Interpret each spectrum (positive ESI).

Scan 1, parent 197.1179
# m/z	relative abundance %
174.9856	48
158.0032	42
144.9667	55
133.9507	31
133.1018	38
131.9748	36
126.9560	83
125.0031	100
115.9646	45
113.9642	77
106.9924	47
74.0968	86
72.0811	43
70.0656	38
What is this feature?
Fragments with one fitting formula: 74.0968 C4H12N+, 72.0811 C4H10N+. RT = 497 s

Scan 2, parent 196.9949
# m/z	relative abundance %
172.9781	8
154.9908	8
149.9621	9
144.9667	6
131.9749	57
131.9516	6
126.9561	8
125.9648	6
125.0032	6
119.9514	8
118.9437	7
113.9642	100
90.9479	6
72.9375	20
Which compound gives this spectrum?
Reads as inorganic or metal-containing ion. Confidence 0.80. RT = 486 s

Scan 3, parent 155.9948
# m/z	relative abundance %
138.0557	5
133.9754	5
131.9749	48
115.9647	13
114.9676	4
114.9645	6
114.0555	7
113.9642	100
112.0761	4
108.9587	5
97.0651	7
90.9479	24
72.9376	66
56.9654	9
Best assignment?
Reads as inorganic or metal-containing ion. Confidence 0.80. RT = 478 s

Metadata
Source: Mus musculus
MS platform: Q-Exactive
Study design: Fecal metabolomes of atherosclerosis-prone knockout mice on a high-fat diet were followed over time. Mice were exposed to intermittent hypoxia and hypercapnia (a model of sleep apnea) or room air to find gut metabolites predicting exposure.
Run details: material: feces
Study: assorted dataset
